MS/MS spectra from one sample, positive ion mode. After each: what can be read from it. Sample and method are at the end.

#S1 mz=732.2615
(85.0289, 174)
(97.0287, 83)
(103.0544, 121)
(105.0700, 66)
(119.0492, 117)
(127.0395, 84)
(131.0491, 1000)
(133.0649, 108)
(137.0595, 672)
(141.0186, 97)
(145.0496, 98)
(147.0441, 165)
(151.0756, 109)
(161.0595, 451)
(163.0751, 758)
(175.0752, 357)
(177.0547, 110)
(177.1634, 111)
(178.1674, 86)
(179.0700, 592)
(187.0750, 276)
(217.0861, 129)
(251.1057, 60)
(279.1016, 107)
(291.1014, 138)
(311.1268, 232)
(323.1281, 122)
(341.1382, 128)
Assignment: By mass alone: 151.0756 C9H11O2+, 145.0496 C6H9O4+, 141.0186 C6H5O4+, 127.0395 C6H7O3+, 105.0700 C8H9+, 103.0544 C8H7+, 97.0287 C5H5O2+, 85.0289 C4H5O2+. tR 179 s.

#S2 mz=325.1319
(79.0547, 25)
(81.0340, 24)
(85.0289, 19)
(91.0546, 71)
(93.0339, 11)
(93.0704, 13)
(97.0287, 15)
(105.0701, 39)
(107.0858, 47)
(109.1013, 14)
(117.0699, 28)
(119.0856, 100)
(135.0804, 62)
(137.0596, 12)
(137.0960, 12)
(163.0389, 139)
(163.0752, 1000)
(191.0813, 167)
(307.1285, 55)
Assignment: By mass alone: 135.0804 C9H11O+, 119.0856 C9H11+, 91.0546 C7H7+. Candidate ion formulas, none certain: C14H21N4O3S+, score 0.10. tR 178 s.

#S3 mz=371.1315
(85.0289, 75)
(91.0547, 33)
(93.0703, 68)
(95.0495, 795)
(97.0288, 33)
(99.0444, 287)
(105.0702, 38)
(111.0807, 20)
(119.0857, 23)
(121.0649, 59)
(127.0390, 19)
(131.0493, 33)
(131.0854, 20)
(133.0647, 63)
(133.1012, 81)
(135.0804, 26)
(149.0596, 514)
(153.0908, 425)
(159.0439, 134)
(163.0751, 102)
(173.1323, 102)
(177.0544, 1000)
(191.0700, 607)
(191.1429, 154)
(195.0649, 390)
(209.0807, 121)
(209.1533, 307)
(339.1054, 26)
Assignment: [M+H-H2O]+ of C17H24O10; a weak lead is Geniposide, COC(=O)C1=COC(OC2OC(CO)C(O)C(O)C2O)C2C(CO)=CCC12 or something close to it. tR 177 s.
Fragment ions: 85.0289 = C4H5O2+ | 93.0703 = C7H9+ | 95.0495 = C6H7O+ | 99.0444 = C5H7O2+ | 121.0649 = C8H9O+ | 133.0647 = C9H9O+ | 133.1012 = C10H13+ | 149.0596 = C9H9O2+ | 153.0908 = C9H13O2+ | 159.0439 = C10H7O2+ | 163.0751 = C10H11O2+ | 173.1323 = C13H17+ | 177.0544 = C10H9O3+ | 191.0700 = C11H11O3+ | 191.1429 = C13H19O+ | 195.0649 = C10H11O4+ | 209.0807 = C11H13O4+ | 209.1533 = C13H21O2+

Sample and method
Sample origin: Stachytarpheta cayennensis
Acquired on: Q Exactive
Sample metadata: material: plant; extract: methanol-water (4:1); method: C18 reverse phase, positive mode, Q Exactive; latitude and longitude as deposited: 21.62 N, 158.01 W
Dataset: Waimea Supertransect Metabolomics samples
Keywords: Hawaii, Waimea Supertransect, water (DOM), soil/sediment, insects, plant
